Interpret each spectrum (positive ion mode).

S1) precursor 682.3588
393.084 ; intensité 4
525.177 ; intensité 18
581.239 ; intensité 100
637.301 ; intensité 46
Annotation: Mass differences fit C2H7N to 637.301. Ranked ion formulas (unconfirmed): C31H56NO15+ (96% of fragment height). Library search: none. Retention time: 19.2 min.

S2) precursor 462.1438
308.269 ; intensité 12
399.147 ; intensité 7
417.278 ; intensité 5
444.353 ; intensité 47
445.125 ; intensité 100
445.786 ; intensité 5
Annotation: Likely siloxane background ion. A better scan would help confirm this. Retention time: 16.4 min.

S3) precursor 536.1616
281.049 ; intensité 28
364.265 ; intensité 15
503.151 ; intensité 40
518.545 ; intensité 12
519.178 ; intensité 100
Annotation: Likely siloxane background ion. A better scan would help confirm this. Retention time: 19.0 min.

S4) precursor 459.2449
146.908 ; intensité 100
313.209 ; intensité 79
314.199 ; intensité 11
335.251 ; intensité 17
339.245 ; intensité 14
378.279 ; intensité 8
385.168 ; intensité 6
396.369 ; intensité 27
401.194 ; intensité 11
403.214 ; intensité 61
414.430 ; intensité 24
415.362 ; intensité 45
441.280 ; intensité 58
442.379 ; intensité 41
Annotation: Ion formula probably C21H41NaO7P+. A better scan would help confirm this. Retention time: 16.3 min.

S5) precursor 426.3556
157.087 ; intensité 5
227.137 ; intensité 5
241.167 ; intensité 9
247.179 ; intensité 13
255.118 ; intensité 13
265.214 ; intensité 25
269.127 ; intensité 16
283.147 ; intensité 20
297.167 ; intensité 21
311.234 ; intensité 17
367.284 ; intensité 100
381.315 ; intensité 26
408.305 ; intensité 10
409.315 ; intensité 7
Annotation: Mass differences fit C3H9N to 367.284. Ion formula probably C25H48NO4+. Retention time: 18.2 min.

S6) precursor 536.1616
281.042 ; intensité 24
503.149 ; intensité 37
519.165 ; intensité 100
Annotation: Likely siloxane background ion. A better scan would help confirm this. Retention time: 16.2 min.

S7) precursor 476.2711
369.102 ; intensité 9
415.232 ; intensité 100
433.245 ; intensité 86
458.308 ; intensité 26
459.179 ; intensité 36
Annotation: Composition C21H44NNaO7P+; not identified further. A better scan would help confirm this. Much of the strong signal is not assigned to this ion. Retention time: 16.7 min.

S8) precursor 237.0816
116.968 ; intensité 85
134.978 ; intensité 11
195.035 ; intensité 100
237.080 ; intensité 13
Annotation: Probably not a sample metabolite as such: calcium adduct ion, CaC8H21O3S+. Retention time: 18.9 min.

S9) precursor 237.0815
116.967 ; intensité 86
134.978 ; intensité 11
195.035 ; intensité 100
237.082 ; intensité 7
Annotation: Probably not a sample metabolite as such: calcium adduct ion, CaC8H21O3S+. Retention time: 17.8 min.

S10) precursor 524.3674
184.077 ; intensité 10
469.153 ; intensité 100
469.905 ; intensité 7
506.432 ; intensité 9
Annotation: Composition C26H55NO7P+; not identified further. A better scan would help confirm this. Much of the strong signal is not assigned to this ion. Retention time: 20.0 min.

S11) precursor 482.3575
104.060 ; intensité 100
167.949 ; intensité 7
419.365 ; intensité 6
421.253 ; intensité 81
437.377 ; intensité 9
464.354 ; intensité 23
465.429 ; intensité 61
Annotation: Composition C24H53NO6P+; not identified further. A better scan would help confirm this. Retention time: 18.5 min.

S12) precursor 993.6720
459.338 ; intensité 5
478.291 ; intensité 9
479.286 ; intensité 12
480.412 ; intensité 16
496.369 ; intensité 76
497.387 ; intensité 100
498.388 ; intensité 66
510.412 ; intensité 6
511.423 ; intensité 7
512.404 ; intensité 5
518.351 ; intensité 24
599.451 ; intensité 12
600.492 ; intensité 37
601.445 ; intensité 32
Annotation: Ion formula probably C48H101N2O14P2+. The selected precursor is its M+2 isotope peak. Retention time: 16.2 min.

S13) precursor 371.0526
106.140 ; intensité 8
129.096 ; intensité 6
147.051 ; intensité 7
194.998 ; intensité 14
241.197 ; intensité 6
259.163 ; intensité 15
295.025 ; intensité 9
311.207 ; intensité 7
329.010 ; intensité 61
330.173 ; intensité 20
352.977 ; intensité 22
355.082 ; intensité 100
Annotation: Likely metal adduct ion. A better scan would help confirm this. Retention time: 16.8 min.

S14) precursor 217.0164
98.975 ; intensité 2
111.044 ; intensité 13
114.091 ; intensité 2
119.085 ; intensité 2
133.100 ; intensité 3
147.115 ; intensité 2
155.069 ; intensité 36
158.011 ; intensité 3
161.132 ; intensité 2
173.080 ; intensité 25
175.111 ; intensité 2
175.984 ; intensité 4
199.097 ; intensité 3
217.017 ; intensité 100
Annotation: Low-mass fragments fit 111.044 C6H7O2+. Formula: undetermined. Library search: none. Retention time: 17.1 min.

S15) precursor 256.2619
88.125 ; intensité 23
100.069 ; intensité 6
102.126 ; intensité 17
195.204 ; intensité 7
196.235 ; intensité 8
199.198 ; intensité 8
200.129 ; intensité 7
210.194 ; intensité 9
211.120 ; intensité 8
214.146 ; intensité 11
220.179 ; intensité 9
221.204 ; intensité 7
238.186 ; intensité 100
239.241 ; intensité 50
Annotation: Ion formula probably C16H34NO+. Much of the strong signal is not assigned to this ion. Retention time: 20.6 min.

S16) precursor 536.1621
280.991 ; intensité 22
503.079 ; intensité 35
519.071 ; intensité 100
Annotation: Likely siloxane background ion. A better scan would help confirm this. Retention time: 17.4 min.

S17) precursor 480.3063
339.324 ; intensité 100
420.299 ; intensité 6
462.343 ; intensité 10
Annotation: Ion formula probably C23H47NO7P+. Class: Glycerophospholipids. A better scan would help confirm this. Retention time: 16.3 min.

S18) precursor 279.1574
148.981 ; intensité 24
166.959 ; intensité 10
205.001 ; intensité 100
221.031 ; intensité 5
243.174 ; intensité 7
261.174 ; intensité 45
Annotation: Composition C16H23O4+; not identified further. A better scan would help confirm this. Much of the strong signal is not assigned to this ion. Retention time: 17.0 min.

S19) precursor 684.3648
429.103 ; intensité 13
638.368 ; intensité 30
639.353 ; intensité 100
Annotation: Likely siloxane background ion. A better scan would help confirm this. Retention time: 19.6 min.

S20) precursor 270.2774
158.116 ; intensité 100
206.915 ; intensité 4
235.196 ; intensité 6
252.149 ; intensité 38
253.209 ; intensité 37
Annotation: Ion formula probably C17H36NO+. Much of the strong signal is not assigned to this ion. Retention time: 19.9 min.

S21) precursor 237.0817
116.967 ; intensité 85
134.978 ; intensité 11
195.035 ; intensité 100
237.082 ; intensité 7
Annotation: Probably not a sample metabolite as such: calcium adduct ion, CaC8H21O3S+. Retention time: 16.7 min.

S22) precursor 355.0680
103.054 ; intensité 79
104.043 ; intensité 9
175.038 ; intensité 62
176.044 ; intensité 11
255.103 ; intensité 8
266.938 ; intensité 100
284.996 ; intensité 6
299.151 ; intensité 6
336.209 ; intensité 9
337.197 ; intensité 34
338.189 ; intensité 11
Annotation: Likely siloxane background ion. A better scan would help confirm this. Retention time: 17.7 min.

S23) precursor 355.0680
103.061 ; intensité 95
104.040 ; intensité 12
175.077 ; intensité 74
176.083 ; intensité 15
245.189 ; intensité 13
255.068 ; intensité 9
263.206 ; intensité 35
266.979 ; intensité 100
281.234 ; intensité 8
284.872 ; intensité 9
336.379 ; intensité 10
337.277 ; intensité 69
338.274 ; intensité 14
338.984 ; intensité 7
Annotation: Likely siloxane background ion. A better scan would help confirm this. Retention time: 19.0 min.

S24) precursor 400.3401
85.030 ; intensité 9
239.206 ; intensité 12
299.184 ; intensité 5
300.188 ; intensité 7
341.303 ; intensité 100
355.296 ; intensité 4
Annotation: Ion formula probably C23H46NO4+. A better scan would help confirm this. Retention time: 17.3 min.

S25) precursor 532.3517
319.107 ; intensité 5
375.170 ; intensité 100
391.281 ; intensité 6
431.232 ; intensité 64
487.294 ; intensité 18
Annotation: Mass differences fit C2H7N to 487.294. Ranked ion formulas (unconfirmed): C31H51NO4P+ (100% of fragment height). The first would be C31H50NO4P as [M+H]+. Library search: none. Retention time: 15.8 min.

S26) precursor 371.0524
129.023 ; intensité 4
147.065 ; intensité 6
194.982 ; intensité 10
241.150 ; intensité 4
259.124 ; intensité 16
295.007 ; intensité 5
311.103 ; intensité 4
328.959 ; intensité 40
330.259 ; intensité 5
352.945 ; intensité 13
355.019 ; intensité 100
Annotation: Likely metal adduct ion. A better scan would help confirm this. Retention time: 15.7 min.

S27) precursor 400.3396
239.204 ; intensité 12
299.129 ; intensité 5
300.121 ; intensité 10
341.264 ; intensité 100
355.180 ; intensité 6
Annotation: Ion formula probably C23H46NO4+. Much of the strong signal is not assigned to this ion. Retention time: 16.2 min.

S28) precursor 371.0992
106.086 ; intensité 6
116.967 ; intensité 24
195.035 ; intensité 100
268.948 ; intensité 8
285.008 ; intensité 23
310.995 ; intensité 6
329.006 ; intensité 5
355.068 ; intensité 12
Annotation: Likely siloxane background ion. A better scan would help confirm this. Retention time: 17.8 min.

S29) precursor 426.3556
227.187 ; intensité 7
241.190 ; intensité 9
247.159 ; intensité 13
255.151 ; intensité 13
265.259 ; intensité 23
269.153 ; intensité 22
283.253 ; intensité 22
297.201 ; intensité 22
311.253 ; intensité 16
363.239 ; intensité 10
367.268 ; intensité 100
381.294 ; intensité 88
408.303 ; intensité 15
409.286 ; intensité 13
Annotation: Ion formula probably C25H48NO4+. A better scan would help confirm this. Much of the strong signal is not assigned to this ion. Retention time: 17.2 min.

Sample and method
Organism: Mus musculus
Instrument: LTQ Orbitrap Velos Pro
Sample metadata: method: lipidomics LC-MS/MS positive mode, LTQ Orbitrap Velos Pro; material: lung; time: 1 days
Data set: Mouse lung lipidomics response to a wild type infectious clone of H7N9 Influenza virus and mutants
Tags: omics, lipidomics, H7N9
Accession: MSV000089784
